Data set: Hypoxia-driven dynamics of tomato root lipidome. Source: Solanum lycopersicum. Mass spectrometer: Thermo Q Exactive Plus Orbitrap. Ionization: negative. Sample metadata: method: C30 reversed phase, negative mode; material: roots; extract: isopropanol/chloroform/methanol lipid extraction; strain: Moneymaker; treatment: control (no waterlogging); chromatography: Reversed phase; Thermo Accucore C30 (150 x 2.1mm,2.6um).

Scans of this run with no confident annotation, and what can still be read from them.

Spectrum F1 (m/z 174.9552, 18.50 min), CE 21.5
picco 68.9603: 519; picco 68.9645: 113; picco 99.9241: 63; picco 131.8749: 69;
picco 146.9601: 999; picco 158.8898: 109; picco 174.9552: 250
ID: Likely inorganic or metal-containing ion.

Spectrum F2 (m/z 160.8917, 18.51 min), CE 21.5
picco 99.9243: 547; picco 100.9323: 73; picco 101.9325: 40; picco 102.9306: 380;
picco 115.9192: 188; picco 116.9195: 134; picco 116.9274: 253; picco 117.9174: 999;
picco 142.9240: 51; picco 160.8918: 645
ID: Likely inorganic or metal-containing ion. The spectrum may be mixed.

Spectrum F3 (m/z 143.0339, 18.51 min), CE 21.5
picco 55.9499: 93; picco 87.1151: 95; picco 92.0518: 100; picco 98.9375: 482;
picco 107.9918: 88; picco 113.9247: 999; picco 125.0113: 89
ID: Likely inorganic or metal-containing ion. This scan alone may not settle the call. The spectrum may be mixed.

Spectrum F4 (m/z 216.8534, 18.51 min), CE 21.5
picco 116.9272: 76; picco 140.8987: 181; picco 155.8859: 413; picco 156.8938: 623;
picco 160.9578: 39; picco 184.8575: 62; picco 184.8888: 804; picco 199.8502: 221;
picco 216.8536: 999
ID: Likely inorganic or metal-containing ion. The spectrum may be mixed.

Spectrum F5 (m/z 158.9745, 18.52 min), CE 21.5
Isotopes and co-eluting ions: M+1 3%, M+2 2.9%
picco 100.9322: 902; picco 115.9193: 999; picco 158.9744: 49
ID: Likely inorganic or metal-containing ion.

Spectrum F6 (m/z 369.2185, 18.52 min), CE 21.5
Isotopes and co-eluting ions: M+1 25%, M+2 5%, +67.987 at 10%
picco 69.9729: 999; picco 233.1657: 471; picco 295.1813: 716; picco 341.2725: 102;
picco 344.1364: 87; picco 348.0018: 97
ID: Composition C22H29N2O3-; not identified further. This scan alone may not settle the call.
Assigned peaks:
233.1657 = C14H21N2O-
295.1813 = C19H23N2O-

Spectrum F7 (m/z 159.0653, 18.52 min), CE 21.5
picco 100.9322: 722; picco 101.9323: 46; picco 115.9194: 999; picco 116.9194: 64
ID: Likely inorganic or metal-containing ion. The spectrum may be mixed.

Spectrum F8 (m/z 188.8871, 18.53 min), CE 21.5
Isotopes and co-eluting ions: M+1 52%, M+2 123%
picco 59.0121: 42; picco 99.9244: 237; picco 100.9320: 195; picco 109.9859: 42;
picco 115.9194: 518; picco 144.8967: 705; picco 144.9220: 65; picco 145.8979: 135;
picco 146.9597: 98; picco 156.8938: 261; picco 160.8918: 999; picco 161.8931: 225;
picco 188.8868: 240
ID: Likely inorganic or metal-containing ion.

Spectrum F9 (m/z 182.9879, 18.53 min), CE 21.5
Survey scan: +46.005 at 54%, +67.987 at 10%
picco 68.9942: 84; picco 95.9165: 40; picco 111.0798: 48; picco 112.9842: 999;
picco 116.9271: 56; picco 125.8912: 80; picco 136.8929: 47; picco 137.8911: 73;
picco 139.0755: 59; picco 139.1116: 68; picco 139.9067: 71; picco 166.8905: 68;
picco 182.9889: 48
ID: Likely inorganic or metal-containing ion.

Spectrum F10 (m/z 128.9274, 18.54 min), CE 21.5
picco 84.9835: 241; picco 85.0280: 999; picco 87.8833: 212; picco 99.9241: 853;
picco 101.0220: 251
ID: Likely inorganic or metal-containing ion. This scan alone may not settle the call. The spectrum may be mixed.

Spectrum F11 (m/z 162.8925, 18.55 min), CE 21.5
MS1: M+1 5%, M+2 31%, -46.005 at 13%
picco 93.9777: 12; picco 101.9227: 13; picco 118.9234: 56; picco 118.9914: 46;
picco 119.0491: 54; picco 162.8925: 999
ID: Likely inorganic or metal-containing ion. This scan alone may not settle the call.

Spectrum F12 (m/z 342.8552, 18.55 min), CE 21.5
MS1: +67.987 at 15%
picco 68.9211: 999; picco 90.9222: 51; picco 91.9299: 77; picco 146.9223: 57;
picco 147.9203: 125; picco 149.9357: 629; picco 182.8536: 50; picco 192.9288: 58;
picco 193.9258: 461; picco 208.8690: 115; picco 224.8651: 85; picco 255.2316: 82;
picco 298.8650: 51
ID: Likely inorganic or metal-containing ion.

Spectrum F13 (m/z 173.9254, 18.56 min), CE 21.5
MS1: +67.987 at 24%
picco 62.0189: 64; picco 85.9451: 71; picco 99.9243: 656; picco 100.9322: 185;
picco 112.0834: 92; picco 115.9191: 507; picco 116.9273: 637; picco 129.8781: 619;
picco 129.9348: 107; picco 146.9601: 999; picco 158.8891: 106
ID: Likely inorganic or metal-containing ion.

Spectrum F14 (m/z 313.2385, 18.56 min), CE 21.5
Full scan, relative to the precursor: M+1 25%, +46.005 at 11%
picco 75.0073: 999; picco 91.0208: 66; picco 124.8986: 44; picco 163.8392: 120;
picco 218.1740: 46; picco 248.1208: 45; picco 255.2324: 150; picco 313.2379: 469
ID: Likely formula C18H34O4 ([M-H]-, ion C18H33O4-).

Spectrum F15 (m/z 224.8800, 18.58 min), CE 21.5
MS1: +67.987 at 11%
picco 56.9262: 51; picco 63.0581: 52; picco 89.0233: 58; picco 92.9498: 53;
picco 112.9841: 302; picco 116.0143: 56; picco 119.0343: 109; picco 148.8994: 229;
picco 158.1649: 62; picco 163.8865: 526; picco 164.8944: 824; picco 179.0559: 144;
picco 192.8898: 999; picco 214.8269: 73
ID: Likely inorganic or metal-containing ion.

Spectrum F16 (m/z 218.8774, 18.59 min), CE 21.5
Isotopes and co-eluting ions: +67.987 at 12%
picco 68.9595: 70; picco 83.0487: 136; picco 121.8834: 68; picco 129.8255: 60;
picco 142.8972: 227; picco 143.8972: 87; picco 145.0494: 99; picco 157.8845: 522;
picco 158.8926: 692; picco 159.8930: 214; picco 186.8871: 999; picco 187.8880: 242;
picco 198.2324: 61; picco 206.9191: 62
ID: Likely inorganic or metal-containing ion.

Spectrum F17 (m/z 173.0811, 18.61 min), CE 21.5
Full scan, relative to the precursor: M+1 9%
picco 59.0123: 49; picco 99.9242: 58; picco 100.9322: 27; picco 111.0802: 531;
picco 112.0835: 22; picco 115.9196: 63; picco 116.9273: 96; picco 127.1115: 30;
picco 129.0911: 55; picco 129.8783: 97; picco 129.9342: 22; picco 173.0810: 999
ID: Likely inorganic or metal-containing ion. This scan alone may not settle the call.

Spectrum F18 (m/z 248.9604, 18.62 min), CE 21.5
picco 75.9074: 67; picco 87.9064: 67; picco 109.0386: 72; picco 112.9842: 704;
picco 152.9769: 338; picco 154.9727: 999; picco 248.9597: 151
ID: Likely inorganic or metal-containing ion.

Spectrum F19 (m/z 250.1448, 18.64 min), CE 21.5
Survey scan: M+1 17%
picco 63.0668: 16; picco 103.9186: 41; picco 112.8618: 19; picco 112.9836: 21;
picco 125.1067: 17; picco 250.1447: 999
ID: Likely inorganic or metal-containing ion. This scan alone may not settle the call.

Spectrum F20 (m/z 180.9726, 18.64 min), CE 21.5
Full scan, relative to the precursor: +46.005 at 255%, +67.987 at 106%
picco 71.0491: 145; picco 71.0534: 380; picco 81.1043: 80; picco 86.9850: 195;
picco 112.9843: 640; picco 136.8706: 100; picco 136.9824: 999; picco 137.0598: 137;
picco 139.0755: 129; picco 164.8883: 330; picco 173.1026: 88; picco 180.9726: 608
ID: Likely inorganic or metal-containing ion.

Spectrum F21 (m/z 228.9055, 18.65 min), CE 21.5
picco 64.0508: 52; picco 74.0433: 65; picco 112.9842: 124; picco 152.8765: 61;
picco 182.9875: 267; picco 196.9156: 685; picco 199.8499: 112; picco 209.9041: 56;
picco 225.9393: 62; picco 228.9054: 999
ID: Likely inorganic or metal-containing ion. The spectrum may be mixed.

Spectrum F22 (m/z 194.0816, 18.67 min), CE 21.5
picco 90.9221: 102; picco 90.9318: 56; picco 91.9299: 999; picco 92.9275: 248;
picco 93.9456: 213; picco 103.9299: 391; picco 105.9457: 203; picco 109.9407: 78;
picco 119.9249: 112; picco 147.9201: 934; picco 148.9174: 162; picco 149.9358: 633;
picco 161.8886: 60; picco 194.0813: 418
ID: Likely inorganic or metal-containing ion. The spectrum may be mixed.

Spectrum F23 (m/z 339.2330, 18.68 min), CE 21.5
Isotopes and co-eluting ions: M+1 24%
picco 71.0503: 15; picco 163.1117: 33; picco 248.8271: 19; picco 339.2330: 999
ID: Best ion formula, uncertain: C23H31O2-.

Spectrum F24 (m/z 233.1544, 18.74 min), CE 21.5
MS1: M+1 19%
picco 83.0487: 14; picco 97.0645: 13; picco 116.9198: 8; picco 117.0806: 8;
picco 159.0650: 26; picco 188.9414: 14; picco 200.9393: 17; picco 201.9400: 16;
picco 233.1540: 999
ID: Likely inorganic or metal-containing ion. This scan alone may not settle the call.

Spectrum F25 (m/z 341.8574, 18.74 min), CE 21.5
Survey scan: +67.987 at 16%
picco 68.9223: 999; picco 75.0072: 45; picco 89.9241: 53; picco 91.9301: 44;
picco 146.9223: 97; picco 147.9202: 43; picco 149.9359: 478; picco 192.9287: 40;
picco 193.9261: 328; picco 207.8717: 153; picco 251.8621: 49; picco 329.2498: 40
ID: Likely inorganic or metal-containing ion.

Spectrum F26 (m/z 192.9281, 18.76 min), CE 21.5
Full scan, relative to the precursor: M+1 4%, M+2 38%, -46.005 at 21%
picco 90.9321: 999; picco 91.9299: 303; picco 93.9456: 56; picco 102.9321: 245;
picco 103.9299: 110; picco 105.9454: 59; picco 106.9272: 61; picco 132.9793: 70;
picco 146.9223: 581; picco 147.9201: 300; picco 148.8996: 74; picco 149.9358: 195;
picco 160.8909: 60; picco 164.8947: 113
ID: Likely inorganic or metal-containing ion.

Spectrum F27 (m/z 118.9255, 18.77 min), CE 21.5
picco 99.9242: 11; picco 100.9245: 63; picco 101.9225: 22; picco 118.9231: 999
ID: Likely inorganic or metal-containing ion. The spectrum may be mixed.

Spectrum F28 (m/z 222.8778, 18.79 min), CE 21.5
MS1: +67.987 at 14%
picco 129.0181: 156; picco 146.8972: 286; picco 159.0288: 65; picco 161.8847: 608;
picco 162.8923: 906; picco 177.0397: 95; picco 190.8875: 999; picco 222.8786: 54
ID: Likely inorganic or metal-containing ion.

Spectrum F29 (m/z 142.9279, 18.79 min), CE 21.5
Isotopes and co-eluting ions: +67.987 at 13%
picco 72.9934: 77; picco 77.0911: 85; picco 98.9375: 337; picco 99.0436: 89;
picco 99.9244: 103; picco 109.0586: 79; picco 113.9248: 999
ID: Likely inorganic or metal-containing ion.
